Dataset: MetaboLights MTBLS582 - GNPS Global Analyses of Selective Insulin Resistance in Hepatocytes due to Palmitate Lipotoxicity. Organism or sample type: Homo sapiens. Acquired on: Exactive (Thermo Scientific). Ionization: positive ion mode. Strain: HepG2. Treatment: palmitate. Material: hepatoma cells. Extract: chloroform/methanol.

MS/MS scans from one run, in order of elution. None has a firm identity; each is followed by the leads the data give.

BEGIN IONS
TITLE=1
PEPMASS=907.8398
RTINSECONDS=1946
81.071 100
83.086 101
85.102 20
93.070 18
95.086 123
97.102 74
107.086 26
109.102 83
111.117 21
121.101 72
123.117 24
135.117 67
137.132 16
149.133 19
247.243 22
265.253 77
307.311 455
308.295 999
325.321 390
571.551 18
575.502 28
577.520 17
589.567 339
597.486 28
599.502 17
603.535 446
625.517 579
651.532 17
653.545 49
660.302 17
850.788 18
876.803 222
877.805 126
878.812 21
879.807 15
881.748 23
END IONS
Tentative composition C56H111N2O6+. This ion alone may not settle the call.

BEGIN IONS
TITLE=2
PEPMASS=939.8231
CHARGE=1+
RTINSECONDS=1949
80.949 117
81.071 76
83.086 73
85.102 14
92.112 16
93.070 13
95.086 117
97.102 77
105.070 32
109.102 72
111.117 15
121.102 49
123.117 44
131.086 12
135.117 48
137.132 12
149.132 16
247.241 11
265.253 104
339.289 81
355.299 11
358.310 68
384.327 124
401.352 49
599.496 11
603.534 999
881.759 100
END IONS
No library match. No confident formula. By mass alone: 109.102 C8H13+, 97.102 C7H13+, 95.086 C7H11+, 83.086 C6H11+, 81.071 C6H9+.

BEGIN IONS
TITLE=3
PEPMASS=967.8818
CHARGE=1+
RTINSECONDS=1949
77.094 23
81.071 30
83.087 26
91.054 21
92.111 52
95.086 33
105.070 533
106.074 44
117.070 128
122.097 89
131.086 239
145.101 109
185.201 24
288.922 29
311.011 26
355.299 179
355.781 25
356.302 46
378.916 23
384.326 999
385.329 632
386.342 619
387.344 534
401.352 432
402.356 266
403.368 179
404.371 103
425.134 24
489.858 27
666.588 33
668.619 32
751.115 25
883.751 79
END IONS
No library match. No confident formula. By mass alone: 145.101 C11H13+, 131.086 C10H11+, 122.097 C8H12N+, 117.070 C9H9+, 105.070 C8H9+.

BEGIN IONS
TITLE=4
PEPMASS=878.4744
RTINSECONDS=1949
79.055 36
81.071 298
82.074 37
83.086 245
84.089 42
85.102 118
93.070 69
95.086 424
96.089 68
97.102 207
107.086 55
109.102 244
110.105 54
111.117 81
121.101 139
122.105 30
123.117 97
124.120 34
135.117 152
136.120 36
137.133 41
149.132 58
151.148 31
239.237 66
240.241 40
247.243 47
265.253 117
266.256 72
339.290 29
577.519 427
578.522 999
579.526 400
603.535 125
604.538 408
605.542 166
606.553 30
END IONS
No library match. No confident formula. By mass alone: 135.117 C10H15+, 123.117 C9H15+, 121.101 C9H13+, 111.117 C8H15+, 109.102 C8H13+, 107.086 C8H11+, 97.102 C7H13+, 95.086 C7H11+, 93.070 C7H9+, 85.102 C6H13+, 83.086 C6H11+, 81.071 C6H9+.

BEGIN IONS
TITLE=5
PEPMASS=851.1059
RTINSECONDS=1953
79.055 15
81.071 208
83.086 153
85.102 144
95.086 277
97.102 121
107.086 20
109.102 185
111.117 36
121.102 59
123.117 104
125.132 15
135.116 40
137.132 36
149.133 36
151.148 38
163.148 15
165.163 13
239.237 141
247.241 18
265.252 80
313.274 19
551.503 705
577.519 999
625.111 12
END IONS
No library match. No confident formula. By mass alone: 123.117 C9H15+, 121.102 C9H13+, 109.102 C8H13+, 97.102 C7H13+, 95.086 C7H11+, 85.102 C6H13+, 83.086 C6H11+, 81.071 C6H9+.

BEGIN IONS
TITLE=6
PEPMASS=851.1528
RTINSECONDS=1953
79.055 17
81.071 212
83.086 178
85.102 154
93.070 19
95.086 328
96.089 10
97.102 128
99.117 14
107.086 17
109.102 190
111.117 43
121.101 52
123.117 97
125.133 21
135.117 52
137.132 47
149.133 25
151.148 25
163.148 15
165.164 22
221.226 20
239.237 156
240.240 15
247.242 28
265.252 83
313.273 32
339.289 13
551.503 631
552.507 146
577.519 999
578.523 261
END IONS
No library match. No confident formula. By mass alone: 135.117 C10H15+, 123.117 C9H15+, 121.101 C9H13+, 109.102 C8H13+, 97.102 C7H13+, 95.086 C7H11+, 85.102 C6H13+, 83.086 C6H11+, 81.071 C6H9+.

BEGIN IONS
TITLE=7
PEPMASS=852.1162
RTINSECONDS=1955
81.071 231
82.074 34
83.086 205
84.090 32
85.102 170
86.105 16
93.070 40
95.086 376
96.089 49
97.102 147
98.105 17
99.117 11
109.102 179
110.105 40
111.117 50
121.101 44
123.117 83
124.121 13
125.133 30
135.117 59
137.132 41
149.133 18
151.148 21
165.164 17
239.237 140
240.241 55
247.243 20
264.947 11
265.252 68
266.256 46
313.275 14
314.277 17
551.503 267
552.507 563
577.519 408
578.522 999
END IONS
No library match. No confident formula. By mass alone: 123.117 C9H15+, 109.102 C8H13+, 97.102 C7H13+, 95.086 C7H11+, 85.102 C6H13+, 83.086 C6H11+, 81.071 C6H9+.

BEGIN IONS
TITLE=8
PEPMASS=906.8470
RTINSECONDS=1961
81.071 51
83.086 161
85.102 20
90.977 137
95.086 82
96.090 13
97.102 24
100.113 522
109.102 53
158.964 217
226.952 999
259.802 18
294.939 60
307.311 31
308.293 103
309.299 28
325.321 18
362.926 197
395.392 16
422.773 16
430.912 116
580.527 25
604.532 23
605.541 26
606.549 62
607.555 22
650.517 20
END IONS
Tentative composition C57H112NO6+. The call may need more than this one scan. Much of the strong signal is not assigned to this ion.

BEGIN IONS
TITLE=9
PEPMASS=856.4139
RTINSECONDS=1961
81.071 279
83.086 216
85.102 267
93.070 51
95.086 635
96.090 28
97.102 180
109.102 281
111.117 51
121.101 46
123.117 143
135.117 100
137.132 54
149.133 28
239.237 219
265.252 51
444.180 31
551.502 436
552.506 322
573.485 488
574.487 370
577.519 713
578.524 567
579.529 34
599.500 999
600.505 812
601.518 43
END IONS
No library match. No confident formula. By mass alone: 135.117 C10H15+, 123.117 C9H15+, 111.117 C8H15+, 109.102 C8H13+, 97.102 C7H13+, 95.086 C7H11+, 93.070 C7H9+, 85.102 C6H13+, 83.086 C6H11+, 81.071 C6H9+.

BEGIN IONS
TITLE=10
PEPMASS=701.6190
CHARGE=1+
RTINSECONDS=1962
91.055 16
95.086 17
105.070 140 C8H9+
109.101 15
117.070 91 C9H9+
122.097 24
131.086 127 C10H11+
143.086 24
145.101 55 C11H13+
157.102 13
159.117 25
173.133 24
187.149 24
201.164 23
215.180 21
337.288 14
355.299 127
367.300 43 C26H39O+
384.326 999
401.353 423 C26H45N2O+
665.599 64 C44H77N2O2+ (loss of 2 H2O)
END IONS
Tentative composition C44H81N2O4+. Class: Fatty Acyls. Confidence 0.67.
Ranked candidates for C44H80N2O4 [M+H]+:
0.42 CCCCCCC(O)CCCCCCCCCCC(=O)NCc1cccc(CNC(=O)CCCCCCCCCCC(O)CCCCCC)c1
0.58 something else

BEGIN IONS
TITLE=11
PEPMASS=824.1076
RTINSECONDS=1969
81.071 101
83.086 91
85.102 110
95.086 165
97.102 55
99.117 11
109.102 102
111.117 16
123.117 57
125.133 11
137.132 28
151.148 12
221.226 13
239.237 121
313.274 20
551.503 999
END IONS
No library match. No confident formula. By mass alone: 123.117 C9H15+, 109.102 C8H13+, 97.102 C7H13+, 95.086 C7H11+, 85.102 C6H13+, 83.086 C6H11+, 81.071 C6H9+.

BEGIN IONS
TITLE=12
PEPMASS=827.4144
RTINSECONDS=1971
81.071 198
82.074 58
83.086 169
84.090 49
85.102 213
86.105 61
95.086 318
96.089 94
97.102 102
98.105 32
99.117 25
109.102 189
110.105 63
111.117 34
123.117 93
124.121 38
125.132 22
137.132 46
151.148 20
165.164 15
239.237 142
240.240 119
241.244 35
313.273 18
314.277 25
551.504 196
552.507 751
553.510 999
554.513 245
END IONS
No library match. No confident formula. By mass alone: 123.117 C9H15+, 109.102 C8H13+, 97.102 C7H13+, 95.086 C7H11+, 85.102 C6H13+, 83.086 C6H11+, 81.071 C6H9+.

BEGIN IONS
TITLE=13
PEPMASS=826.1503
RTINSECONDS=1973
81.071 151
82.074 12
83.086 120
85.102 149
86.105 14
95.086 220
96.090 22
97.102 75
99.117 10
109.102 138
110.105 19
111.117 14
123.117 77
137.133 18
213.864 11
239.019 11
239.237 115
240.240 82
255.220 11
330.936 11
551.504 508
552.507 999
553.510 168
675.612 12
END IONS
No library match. No confident formula. By mass alone: 123.117 C9H15+, 109.102 C8H13+, 97.102 C7H13+, 95.086 C7H11+, 85.102 C6H13+, 83.086 C6H11+, 81.071 C6H9+.

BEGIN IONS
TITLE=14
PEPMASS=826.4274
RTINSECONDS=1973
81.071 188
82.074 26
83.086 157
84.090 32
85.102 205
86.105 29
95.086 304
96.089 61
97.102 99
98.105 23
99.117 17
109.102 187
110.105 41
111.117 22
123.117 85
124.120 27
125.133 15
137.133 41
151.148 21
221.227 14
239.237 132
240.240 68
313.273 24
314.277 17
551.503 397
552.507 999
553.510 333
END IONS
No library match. No confident formula. By mass alone: 123.117 C9H15+, 109.102 C8H13+, 97.102 C7H13+, 95.086 C7H11+, 85.102 C6H13+, 83.086 C6H11+, 81.071 C6H9+.

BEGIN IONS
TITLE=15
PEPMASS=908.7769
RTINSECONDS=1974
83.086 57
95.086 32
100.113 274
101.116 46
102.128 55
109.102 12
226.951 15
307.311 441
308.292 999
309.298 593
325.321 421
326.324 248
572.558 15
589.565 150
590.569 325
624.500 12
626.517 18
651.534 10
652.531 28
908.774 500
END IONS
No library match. No confident formula. By mass alone: 102.128 C6H16N+, 100.113 C6H14N+, 83.086 C6H11+.
